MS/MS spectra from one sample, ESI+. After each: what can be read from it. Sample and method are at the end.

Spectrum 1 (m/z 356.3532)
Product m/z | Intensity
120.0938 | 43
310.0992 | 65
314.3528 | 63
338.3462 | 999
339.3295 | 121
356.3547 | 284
Tentative composition C22H46NO2+. Retention time: 881 s.

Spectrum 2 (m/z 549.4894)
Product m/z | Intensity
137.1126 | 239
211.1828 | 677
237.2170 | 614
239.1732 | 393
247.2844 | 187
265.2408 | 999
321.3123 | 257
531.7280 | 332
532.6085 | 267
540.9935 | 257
Composition C35H65O4+; not identified further. This scan alone may not settle the call. Some main peaks are unassigned, so the spectrum may be mixed. Retention time: 882 s.

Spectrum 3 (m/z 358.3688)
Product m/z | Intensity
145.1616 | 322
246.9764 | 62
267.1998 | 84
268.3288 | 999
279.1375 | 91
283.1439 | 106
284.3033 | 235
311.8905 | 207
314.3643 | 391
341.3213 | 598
Tentative composition C22H48NO2+. Some main peaks are unassigned, so the spectrum may be mixed. Retention time: 884 s.

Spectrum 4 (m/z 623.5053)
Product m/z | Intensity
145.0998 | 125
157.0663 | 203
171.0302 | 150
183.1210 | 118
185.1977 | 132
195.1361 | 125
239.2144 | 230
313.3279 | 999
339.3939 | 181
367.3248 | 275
Composition C41H67O4+; not identified further. This scan alone may not settle the call. Some main peaks are unassigned, so the spectrum may be mixed. Retention time: 886 s.

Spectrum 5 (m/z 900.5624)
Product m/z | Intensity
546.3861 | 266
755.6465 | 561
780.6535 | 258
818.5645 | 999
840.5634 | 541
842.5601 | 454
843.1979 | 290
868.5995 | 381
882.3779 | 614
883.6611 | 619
Tentative composition C47H83NO13P+. This scan alone may not settle the call. Some main peaks are unassigned, so the spectrum may be mixed. Retention time: 887 s.

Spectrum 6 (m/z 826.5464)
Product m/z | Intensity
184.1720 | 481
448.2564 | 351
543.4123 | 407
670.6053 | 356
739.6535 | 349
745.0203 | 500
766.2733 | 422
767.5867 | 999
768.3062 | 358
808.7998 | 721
Tentative composition C41H81NO13P+. Another ion of the same compound would help confirm this. Some main peaks are unassigned, so the spectrum may be mixed. Retention time: 887 s.

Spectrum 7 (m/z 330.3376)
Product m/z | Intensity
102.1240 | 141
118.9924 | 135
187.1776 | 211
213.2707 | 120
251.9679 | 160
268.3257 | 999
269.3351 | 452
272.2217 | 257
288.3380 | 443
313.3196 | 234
Tentative composition C20H44NO2+. Some main peaks are unassigned, so the spectrum may be mixed. Retention time: 889 s.

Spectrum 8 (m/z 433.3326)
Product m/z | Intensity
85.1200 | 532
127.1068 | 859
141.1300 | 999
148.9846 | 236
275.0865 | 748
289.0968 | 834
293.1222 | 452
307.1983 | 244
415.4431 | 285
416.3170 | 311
Tentative composition C27H45O4+. This scan alone may not settle the call. Some main peaks are unassigned, so the spectrum may be mixed. Retention time: 890 s.

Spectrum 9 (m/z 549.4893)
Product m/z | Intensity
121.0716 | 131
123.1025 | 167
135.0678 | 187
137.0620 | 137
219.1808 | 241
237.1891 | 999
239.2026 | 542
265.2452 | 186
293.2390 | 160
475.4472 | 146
Tentative composition C35H65O4+. This scan alone may not settle the call. Some main peaks are unassigned, so the spectrum may be mixed. Retention time: 892 s.

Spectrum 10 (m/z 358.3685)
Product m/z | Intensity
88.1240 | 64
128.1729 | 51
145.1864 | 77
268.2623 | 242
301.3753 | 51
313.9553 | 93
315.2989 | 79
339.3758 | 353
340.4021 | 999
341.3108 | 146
Tentative composition C22H48NO2+. Some main peaks are unassigned, so the spectrum may be mixed. Retention time: 894 s.

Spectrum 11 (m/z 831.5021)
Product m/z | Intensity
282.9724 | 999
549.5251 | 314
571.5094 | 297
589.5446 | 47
Tentative composition C41H77NaO13P+. This scan alone may not settle the call. Retention time: 898 s.

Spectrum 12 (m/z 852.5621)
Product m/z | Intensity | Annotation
184.0743 | 136 | C5H15NO4P+
286.9915 | 999 | C9H5NO10+•
305.0021 | 70 | 
765.4464 | 212 | 
797.5582 | 42 | C41H82O12P+ (C2HNO lost)
Tentative composition C43H83NO13P+. Another ion of the same compound would help confirm this. (p = 0.72). Retention time: 898 s.

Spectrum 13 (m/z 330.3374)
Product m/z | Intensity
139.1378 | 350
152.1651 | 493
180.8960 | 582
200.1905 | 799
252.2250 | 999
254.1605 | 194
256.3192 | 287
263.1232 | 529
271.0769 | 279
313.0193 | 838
Tentative composition C20H44NO2+. Some main peaks are unassigned, so the spectrum may be mixed. Retention time: 899 s.

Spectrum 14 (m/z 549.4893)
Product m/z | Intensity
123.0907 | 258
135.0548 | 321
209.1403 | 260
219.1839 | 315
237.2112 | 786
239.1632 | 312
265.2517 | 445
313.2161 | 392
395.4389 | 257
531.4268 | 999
Composition C35H65O4+; not identified further. This scan alone may not settle the call. Some main peaks are unassigned, so the spectrum may be mixed. Retention time: 903 s.

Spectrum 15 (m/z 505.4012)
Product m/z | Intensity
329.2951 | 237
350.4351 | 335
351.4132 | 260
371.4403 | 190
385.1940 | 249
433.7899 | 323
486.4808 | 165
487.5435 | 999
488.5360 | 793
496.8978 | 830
Tentative composition C30H53N2O4+. This scan alone may not settle the call. Some main peaks are unassigned, so the spectrum may be mixed. Retention time: 910 s.

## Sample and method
Organism: Homo sapiens
Mass spectrometer: LTQ Orbitrap Velos
Material: cells
Time: 48 h
Strain: HEK293T
Project: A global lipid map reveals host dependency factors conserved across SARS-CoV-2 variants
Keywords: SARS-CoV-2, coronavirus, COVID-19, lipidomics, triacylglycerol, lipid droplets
